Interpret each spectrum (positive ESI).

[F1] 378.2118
55.0544 | 25.6 = C4H7+; 57.0335 | 33.4 = C3H5O+; 57.0700 | 19.8 = C4H9+; 67.0541 | 26.9 = C5H7+; 69.0697 | 22.5 = C5H9+
71.0489 | 30.4 = C4H7O+; 73.0645 | 19.1 = C4H9O+; 79.0541 | 17.8 = C6H7+; 81.0695 | 34.9 = C6H9+; 83.0854 | 24.0 = C6H11+
85.0645 | 17.7 = C5H9O+; 95.0853 | 46.2 = C7H11+; 97.0648 | 68.6 = C6H9O+; 99.0436 | 57.5 = C5H7O2+; 101.0596 | 28.8 = C5H9O2+
104.1065 | 37.5; 107.0853 | 20.7 = C8H11+; 109.1012 | 20.4 = C8H13+; 111.0803 | 26.1 = C7H11O+; 113.0592 | 26.4 = C6H9O2+
115.0752 | 20.3 = C6H11O2+; 123.0800 | 33.8; 131.0700 | 23.5 = C6H11O3+; 300.9856 | 19.3; 337.1808 | 31.7
343.3119 | 24.9; 361.3176 | 25.9; 378.2113 | 100.0 = precursor
Assignment: Best ion formula, uncertain: C17H32NO8+. This scan alone may not settle the call. (p = 0.75). Retention 14.8 min. Collision energy 32.

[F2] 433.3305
57.0700 | 55.6 = C4H9+; 59.0605 | 2.5; 69.0696 | 3.4; 71.0854 | 100.0 = C5H11+; 85.1011 | 76.7 = C6H13+
87.0914 | 3.6; 89.1074 | 2.3; 98.9837 | 1.9; 99.1166 | 4.8 = C7H15+; 104.1068 | 3.9
109.1011 | 2.3; 123.0798 | 1.8; 127.1478 | 6.3 = C9H19+; 141.1634 | 6.3 = C10H21+; 149.0230 | 68.5 = C8H5O3+
167.0334 | 3.5; 275.1614 | 2.2; 300.9980 | 2.6; 307.1917 | 3.7; 423.1785 | 1.9
433.3305 | 5.0 = precursor
Assignment: Likely formula C27H44O4 ([M+H]+, ion C27H45O4+). Likely class: Benzene and substituted derivatives. (p = 0.91). Retention 14.8 min. Collision energy 32.
Chance of each structure for C27H44O4 [M+H]+: 0.14 CC(C)CCCCCCCOC(=O)c1ccccc1C(=O)OCCCCCCC(C)C; 0.09 2-O-decyl 1-O-nonyl benzene-1,2-dicarboxylate, CCCCCCCCCCOC(=O)c1ccccc1C(=O)OCCCCCCCCC; 0.77 other

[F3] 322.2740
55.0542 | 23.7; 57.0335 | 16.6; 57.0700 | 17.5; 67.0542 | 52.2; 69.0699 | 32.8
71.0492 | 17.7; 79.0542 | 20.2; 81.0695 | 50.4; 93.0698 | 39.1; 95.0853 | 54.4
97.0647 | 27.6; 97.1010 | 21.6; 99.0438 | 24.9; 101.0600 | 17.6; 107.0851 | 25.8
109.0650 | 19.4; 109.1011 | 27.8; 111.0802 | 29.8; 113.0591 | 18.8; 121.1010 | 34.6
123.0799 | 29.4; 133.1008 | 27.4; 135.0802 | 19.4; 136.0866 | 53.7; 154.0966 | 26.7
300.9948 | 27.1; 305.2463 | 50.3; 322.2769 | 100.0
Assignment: Mass differences fit NH3 to 305.2463. Low-mass fragments fit 133.1008 C10H13+, 109.1011 C8H13+, 109.0650 C7H9O+, 107.0851 C8H11+, 101.0600 C5H9O2+, 97.1010 C7H13+, 95.0853 C7H11+, 93.0698 C7H9+, 81.0695 C6H9+, 79.0542 C6H7+, 69.0699 C5H9+, 67.0542 C5H7+, 57.0700 C4H9+, 57.0335 C3H5O+, 55.0542 C4H7+. Retention 14.8 min. Collision energy 32.

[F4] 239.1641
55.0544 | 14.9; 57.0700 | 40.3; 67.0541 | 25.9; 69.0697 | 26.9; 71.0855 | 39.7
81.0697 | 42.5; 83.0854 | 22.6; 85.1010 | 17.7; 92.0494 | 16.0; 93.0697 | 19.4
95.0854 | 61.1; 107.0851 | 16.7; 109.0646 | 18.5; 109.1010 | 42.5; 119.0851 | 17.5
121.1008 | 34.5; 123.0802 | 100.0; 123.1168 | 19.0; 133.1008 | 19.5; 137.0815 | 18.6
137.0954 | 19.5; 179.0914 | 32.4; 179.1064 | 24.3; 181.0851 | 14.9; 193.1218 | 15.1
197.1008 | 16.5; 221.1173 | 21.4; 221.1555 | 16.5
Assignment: Candidate ion formulas, none certain: C14H23O3+ 0.87. Under C14H23O3+: fragment formulas: 193.1218 C12H17O2+, 181.0851 C10H13O3+, 179.1064 C11H15O2+, 137.0954 C9H13O+, 133.1008 C10H13+, 119.0851 C9H11+, 109.1010 C8H13+, 109.0646 C7H9O+, 107.0851 C8H11+, 95.0854 C7H11+, 93.0697 C7H9+, 85.1010 C6H13+, 83.0854 C6H11+, 81.0697 C6H9+, 71.0855 C5H11+, 69.0697 C5H9+, 67.0541 C5H7+, 57.0700 C4H9+, 55.0544 C4H7+. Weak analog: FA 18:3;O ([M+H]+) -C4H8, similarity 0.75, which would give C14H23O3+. The spectrum may be mixed. Retention 14.8 min. Collision energy 32.

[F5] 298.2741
55.0543 | 28.4 = C4H7+; 57.0700 | 30.3 = C4H9+; 60.0444 | 18.7; 67.0542 | 33.9 = C5H7+; 69.0698 | 51.8 = C5H9+
71.0855 | 30.3 = C5H11+; 81.0698 | 63.3 = C6H9+; 83.0855 | 44.4 = C6H11+; 93.0697 | 20.1 = C7H9+; 95.0855 | 53.5 = C7H11+
96.0886 | 15.5; 97.1010 | 27.4 = C7H13+; 99.0803 | 19.8 = C6H11O+; 107.0855 | 24.2 = C8H11+; 109.1011 | 36.4 = C8H13+
119.0853 | 18.7 = C9H11+; 121.1009 | 17.9; 123.0802 | 19.7; 123.1164 | 23.1; 133.1011 | 29.0 = C10H13+
147.1168 | 15.7 = C11H15+; 215.0159 | 19.1; 245.2264 | 27.2 = C18H29+ loss of 2 H2O + NH3; 263.2358 | 37.8 = C18H31O+ loss of H2O + NH3; 280.2346 | 100.0
281.1399 | 17.3; 281.2470 | 16.9 = C18H33O2+ loss of NH3; 298.2749 | 31.3 = precursor
Assignment: Ion formula C18H36NO2+; adduct and structure open. (p = 0.98). Retention 14.7 min. Collision energy 32.
Chance of each structure for C18H32O2 [M+NH4]+: 0.06 6-[(Z)-tridec-4-enyl]oxan-2-one, CCCCCCCCC=CCCCC1CCCC(=O)O1; 0.04 7-[(2S)-2-octylcyclopropylidene]heptanoic acid, CCCCCCCCC1CC1=CCCCCCC(=O)O; 0.03 3-methylidene-5-tridecyloxolan-2-one, C=C1CC(CCCCCCCCCCCCC)OC1=O; 0.87 other

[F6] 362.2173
55.0543 | 29.1 = C4H7+; 67.0541 | 48.2 = C5H7+; 69.0697 | 24.5 = C5H9+; 71.0489 | 31.4 = C4H7O+; 79.0539 | 27.4 = C6H7+
81.0697 | 44.1 = C6H9+; 91.0539 | 32.0 = C7H7+; 93.0695 | 54.9 = C7H9+; 95.0852 | 49.1 = C7H11+; 97.0647 | 66.0 = C6H9O+
99.0439 | 100.0 = C5H7O2+; 101.0596 | 34.8 = C5H9O2+; 104.1065 | 37.8; 105.0699 | 25.8 = C8H9+; 107.0852 | 32.9 = C8H11+
109.1008 | 38.2 = C8H13+; 111.0800 | 32.1 = C7H11O+; 113.0595 | 59.0 = C6H9O2+; 119.0855 | 26.0 = C9H11+; 121.1007 | 26.5
123.0800 | 43.3; 131.0851 | 28.6 = C10H11+; 133.1006 | 27.2 = C10H13+; 145.1012 | 26.5 = C11H13+; 157.0861 | 29.3 = C8H13O3+
214.0146 | 45.7; 327.2515 | 34.6; 362.2182 | 59.7 = precursor
Assignment: Ion formula C17H32NO7+; adduct and structure open. This scan alone may not settle the call. (p = 0.95) The spectrum may be mixed. Retention 14.8 min. Collision energy 32.

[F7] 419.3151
57.0700 | 44.3 = C4H9+; 59.0605 | 2.4; 62.9414 | 2.4; 69.0695 | 4.7 = C5H9+; 71.0854 | 100.0 = C5H11+
72.0808 | 2.5; 81.0699 | 2.3; 83.9613 | 2.4; 85.0760 | 3.5; 85.1011 | 57.9 = C6H13+
89.1068 | 2.3; 95.0852 | 3.1; 104.1068 | 5.1; 109.1005 | 2.3; 123.0802 | 3.9
127.1480 | 7.9 = C9H19+; 149.0231 | 62.2 = C8H5O3+; 217.2203 | 4.1; 293.1764 | 2.5; 310.1177 | 2.4
400.2316 | 2.2
Assignment: Likely formula C26H42O4 ([M+H]+, ion C26H43O4+). Likely class: Benzene and substituted derivatives. (p = 0.95). Retention 14.7 min. Collision energy 32.
Chance of each structure for C26H42O4 [M+H]+: 0.30 Diisononyl phthalate, CC(C)CCCCCCOC(=O)c1ccccc1C(=O)OCCCCCCC(C)C; 0.05 Bis(3,5,5-trimethylhexyl) phthalate, CC(CCOC(=O)c1ccccc1C(=O)OCCC(C)CC(C)(C)C)CC(C)(C)C; 0.03 bis(2,4-dimethylheptyl) benzene-1,2-dicarboxylate, CCCC(C)CC(C)COC(=O)c1ccccc1C(=O)OCC(C)CC(C)CCC; 0.62 other

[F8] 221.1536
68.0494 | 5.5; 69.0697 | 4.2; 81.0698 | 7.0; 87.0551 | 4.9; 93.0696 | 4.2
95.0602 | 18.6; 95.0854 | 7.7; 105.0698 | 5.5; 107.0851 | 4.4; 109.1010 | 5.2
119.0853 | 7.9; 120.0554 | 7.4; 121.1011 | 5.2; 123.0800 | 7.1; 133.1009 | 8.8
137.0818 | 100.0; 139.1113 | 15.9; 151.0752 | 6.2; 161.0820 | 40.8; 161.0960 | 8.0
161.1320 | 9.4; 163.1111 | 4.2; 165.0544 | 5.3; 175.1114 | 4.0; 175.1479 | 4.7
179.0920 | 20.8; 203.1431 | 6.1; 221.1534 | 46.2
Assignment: Ion formula C14H21O2+; adduct and structure open. This ion alone may not settle the call. Some main peaks are unassigned, so the spectrum may be mixed. The spectrum may be mixed. Retention 14.8 min. Collision energy 32.

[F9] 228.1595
67.0541 | 38.4 = C5H7+; 69.0698 | 31.8 = C5H9+; 70.0649 | 23.3; 71.0490 | 30.4 = C4H7O+; 81.0698 | 57.1 = C6H9+
91.0540 | 26.6 = C7H7+; 93.0698 | 30.2 = C7H9+; 95.0492 | 40.9 = C6H7O+; 95.0854 | 67.6 = C7H11+; 105.0698 | 28.0 = C8H9+
107.0853 | 32.7 = C8H11+; 109.0647 | 34.0 = C7H9O+; 109.1011 | 36.0 = C8H13+; 113.0592 | 25.8 = C6H9O2+; 119.0853 | 28.0 = C9H11+
121.1007 | 29.6; 122.1043 | 23.8; 123.0801 | 37.8; 124.0837 | 31.2; 133.1006 | 39.1 = C10H13+ loss of C2H9NO3
141.0000 | 100.0; 147.1166 | 87.0 = C11H15+ loss of CH7NO3; 151.1117 | 31.3 = C10H15O+ loss of C2H7NO2; 170.0267 | 73.4; 170.0892 | 27.3
175.1117 | 34.9 = C12H15O+ loss of 2 H2O + NH3; 193.1216 | 43.2 = C12H17O2+ loss of H2O + NH3; 211.1319 | 38.1 = C12H19O3+ loss of NH3
Assignment: Ion formula C12H22NO3+; adduct and structure open. (p = 0.92) The spectrum may be mixed. Retention 14.7 min. Collision energy 32.

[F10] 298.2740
51.0031 | 22.2; 55.0544 | 28.0 = C4H7+; 57.0700 | 34.4 = C4H9+; 67.0539 | 36.3 = C5H7+; 69.0698 | 57.5 = C5H9+
71.0853 | 26.5 = C5H11+; 81.0697 | 46.8 = C6H9+; 83.0854 | 31.8 = C6H11+; 95.0853 | 44.4 = C7H11+; 97.1009 | 30.0 = C7H13+
109.1014 | 25.5 = C8H13+; 216.8994 | 43.9; 263.2355 | 30.1 = C18H31O+ loss of H2O + NH3; 280.2341 | 100.0
Assignment: Ion formula C18H36NO2+; adduct and structure open. (p = 0.97). Retention 15.0 min. Collision energy 32.

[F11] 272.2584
55.0543 | 26.6 = C4H7+; 57.0700 | 51.3 = C4H9+; 67.0541 | 22.6 = C5H7+; 69.0697 | 46.6 = C5H9+; 71.0854 | 32.2 = C5H11+
81.0698 | 38.8 = C6H9+; 83.0854 | 45.4 = C6H11+; 93.0698 | 27.1 = C7H9+; 95.0852 | 50.7 = C7H11+; 97.0644 | 37.9 = C6H9O+
97.1009 | 32.5 = C7H13+; 99.0439 | 29.1 = C5H7O2+; 107.0854 | 25.2 = C8H11+; 109.1011 | 29.5 = C8H13+; 111.0438 | 90.1
121.1011 | 49.0; 123.0804 | 27.1; 123.1167 | 25.7; 135.1163 | 29.2 = C10H15+; 139.1116 | 31.1 = C9H15O+
149.1322 | 28.4 = C11H17+; 167.1062 | 70.8; 209.1169 | 30.6; 219.2106 | 61.0 = C16H27+ loss of 2 H2O + NH3; 237.1123 | 31.8
237.2210 | 78.6 = C16H29O+ loss of H2O + NH3; 255.1224 | 100.0; 255.2317 | 85.8 = C16H31O2+ loss of NH3
Assignment: Likely formula C16H30O2 ([M+NH4]+, ion C16H34NO2+). (p = 0.82) The spectrum may be mixed. Retention 14.7 min. Collision energy 32.

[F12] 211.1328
67.0542 | 30.9 = C5H7+; 69.0698 | 31.2 = C5H9+; 79.0541 | 23.0 = C6H7+; 81.0334 | 22.6 = C5H5O+; 81.0698 | 52.3 = C6H9+
83.0490 | 21.8 = C5H7O+; 91.0543 | 27.2 = C7H7+; 93.0697 | 36.7 = C7H9+; 95.0490 | 27.6 = C6H7O+; 95.0854 | 60.4 = C7H11+
97.0647 | 24.8 = C6H9O+; 99.0441 | 26.6 = C5H7O2+; 105.0697 | 32.1 = C8H9+; 107.0853 | 40.3 = C8H11+; 109.0646 | 34.7 = C7H9O+
109.1010 | 42.0 = C8H13+; 119.0852 | 37.0 = C9H11+ loss of C3H8O3; 123.0803 | 42.5; 123.1165 | 34.5; 133.1009 | 49.9 = C10H13+ loss of C2H6O3
135.1164 | 30.1 = C10H15+ loss of C2H4O3; 147.1167 | 51.8 = C11H15+ loss of CH2O2 + H2O; 151.1115 | 100.0 = C10H15O+ loss of C2H4O2; 165.1267 | 27.1 = C11H17O+ loss of CH2O2; 175.1113 | 38.3 = C12H15O+ loss of 2 H2O
175.1477 | 29.1; 193.1218 | 71.6 = C12H17O2+ loss of H2O; 211.1325 | 38.2 = precursor
Assignment: Likely formula C12H18O3 ([M+H]+, ion C12H19O3+). (p = 0.77) The spectrum may be mixed. Retention 14.8 min. Collision energy 32.

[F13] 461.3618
57.0700 | 89.6 = C4H9+; 59.0604 | 2.0; 71.0854 | 86.1 = C5H11+; 83.0855 | 5.3 = C6H11+; 85.0759 | 3.3
85.1011 | 100.0 = C6H13+; 86.0969 | 1.9; 86.1041 | 1.8; 87.0914 | 4.4; 95.0850 | 2.0
99.1167 | 15.5 = C7H15+; 104.1070 | 2.9; 141.1633 | 5.2 = C10H21+; 149.0230 | 64.7 = C8H5O3+; 155.1792 | 2.8
167.0338 | 3.5; 289.1782 | 2.3; 301.0012 | 2.4; 307.1906 | 3.7; 461.3610 | 2.8 = precursor
Assignment: Tentatively CC(C)CCCCCCCCOC(=O)c1ccccc1C(=O)OCCCCCCCC(C)C or a related isomer (C29H48O4, [M+H]+). Likely class: Benzene and substituted derivatives. (p = 0.51). Retention 14.8 min. Collision energy 32.
Chance of each structure for C29H48O4 [M+H]+: 0.08 CC(C)CCCCCCCCOC(=O)c1ccccc1C(=O)OCCCCCCCC(C)C; 0.08 1-O-decyl 2-O-undecyl benzene-1,2-dicarboxylate, CCCCCCCCCCCOC(=O)c1ccccc1C(=O)OCCCCCCCCCC; 0.05 CC(C)CCCCCCCCCCOC(=O)c1ccccc1C(=O)OCCCCCC(C)C; 0.04 1-O-decyl 2-O-(9-methyldecyl) benzene-1,2-dicarboxylate, CCCCCCCCCCOC(=O)c1ccccc1C(=O)OCCCCCCCCC(C)C; 0.03 2-O-(8-methylnonyl) 1-O-undecyl benzene-1,2-dicarboxylate, CCCCCCCCCCCOC(=O)c1ccccc1C(=O)OCCCCCCCC(C)C; 0.72 other

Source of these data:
Organism or sample type: Mus musculus
Mass spectrometer: Thermo Q Exactive HF hybrid Orbitrap
This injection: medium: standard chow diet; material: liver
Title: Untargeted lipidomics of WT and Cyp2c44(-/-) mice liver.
